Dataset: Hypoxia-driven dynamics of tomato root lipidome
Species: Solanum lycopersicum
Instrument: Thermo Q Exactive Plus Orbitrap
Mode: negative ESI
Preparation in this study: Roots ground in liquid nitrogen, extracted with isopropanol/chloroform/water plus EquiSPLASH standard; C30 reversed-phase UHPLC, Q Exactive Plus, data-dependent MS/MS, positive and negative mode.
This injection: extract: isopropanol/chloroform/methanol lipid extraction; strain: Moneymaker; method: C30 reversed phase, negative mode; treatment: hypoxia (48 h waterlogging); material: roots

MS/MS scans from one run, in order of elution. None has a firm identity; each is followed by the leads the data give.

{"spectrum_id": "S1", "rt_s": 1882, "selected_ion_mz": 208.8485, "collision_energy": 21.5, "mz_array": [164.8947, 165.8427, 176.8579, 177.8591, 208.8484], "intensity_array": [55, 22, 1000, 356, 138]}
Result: Reads as inorganic or metal-containing ion.

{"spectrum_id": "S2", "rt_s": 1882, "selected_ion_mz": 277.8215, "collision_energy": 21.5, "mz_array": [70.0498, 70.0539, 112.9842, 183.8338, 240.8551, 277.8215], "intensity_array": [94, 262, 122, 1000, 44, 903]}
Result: Reads as inorganic or metal-containing ion.

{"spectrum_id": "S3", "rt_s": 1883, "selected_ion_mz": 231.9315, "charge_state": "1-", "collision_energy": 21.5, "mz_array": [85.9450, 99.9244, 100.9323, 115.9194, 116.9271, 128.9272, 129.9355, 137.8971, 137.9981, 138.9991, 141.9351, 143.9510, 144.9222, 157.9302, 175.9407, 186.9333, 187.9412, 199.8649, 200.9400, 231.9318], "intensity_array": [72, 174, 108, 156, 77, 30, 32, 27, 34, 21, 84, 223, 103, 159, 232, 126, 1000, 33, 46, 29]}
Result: Reads as inorganic or metal-containing ion.

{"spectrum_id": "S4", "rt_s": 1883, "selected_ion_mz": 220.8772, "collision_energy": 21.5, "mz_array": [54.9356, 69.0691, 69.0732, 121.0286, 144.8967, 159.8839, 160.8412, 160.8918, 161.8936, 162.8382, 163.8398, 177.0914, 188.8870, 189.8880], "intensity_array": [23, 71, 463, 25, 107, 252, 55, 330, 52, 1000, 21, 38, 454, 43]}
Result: Reads as inorganic or metal-containing ion. A better scan would help confirm this. The spectrum may be mixed.

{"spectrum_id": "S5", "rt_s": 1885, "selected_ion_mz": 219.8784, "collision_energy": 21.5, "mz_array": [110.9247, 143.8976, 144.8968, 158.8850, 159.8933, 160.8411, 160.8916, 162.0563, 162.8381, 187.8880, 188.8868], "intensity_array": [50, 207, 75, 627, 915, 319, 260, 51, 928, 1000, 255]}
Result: Reads as inorganic or metal-containing ion.

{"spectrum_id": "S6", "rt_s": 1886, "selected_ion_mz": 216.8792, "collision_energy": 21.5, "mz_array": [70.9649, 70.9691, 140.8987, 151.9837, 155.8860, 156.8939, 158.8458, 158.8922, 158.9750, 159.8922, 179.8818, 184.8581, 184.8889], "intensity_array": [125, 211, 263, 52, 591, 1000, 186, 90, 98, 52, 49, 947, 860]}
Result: Reads as inorganic or metal-containing ion.

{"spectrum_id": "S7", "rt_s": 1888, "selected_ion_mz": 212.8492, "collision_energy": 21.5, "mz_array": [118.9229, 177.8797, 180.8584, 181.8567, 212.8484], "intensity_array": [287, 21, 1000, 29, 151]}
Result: Reads as inorganic or metal-containing ion. The spectrum may be mixed.

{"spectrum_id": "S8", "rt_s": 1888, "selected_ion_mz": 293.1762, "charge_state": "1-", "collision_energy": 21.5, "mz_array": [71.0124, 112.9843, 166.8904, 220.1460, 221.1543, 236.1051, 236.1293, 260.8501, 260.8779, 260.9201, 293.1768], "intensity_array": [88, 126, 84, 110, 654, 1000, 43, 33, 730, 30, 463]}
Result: C17H25O4-; most likely C17H26O4 as [M-H]-. No structure assigned. A better scan would help confirm this.
Assigned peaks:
  220.1460 C14H20O2-•
  221.1543 C14H21O2-
  236.1051 C13H16O4-•
  293.1768 precursor
